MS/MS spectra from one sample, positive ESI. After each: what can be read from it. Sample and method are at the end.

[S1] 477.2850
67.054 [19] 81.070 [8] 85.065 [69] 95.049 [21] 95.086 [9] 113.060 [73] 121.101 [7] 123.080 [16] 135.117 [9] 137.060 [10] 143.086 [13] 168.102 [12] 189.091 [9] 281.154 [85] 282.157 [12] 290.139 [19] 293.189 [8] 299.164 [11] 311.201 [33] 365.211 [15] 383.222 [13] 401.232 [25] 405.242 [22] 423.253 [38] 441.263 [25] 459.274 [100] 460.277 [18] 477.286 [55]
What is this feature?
Losses from the precursor: H2O to 459.274, 3 H2O to 423.253. Likely formula C27H40O7 ([M+H]+, ion C27H41O7+). Estimated probability 0.77. Elutes at 285 s.

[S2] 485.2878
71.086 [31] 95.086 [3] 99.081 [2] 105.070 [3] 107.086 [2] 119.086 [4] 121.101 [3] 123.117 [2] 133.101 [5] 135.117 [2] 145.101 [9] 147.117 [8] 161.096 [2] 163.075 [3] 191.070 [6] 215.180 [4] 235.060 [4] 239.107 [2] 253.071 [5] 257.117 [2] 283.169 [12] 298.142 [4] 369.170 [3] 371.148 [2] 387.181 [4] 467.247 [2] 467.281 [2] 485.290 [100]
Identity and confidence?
Best ion formula, uncertain: C27H42NaO6+. Estimated probability 0.76. Elutes at 285 s.

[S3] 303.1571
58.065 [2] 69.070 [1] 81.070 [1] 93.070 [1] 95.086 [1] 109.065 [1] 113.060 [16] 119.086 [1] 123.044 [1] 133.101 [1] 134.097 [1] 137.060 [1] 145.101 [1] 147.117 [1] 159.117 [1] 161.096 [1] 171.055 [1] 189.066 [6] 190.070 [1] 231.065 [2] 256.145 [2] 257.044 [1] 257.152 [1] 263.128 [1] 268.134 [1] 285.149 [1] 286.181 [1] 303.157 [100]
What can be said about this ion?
Likely formula C16H24O4 ([M+Na]+, ion C16H24NaO4+). Estimated probability 0.79. Elutes at 285 s.

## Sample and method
Sample origin: Alternaria
Instrument: Q Exactive
Study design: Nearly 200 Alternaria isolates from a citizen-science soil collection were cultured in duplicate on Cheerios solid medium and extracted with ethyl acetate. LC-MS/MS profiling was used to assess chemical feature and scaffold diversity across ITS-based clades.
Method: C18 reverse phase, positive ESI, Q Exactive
Extract: ethyl acetate
Material: fungal culture extract
Time: 3 weeks
Project: Chemical and Genetic Fungal Diversity
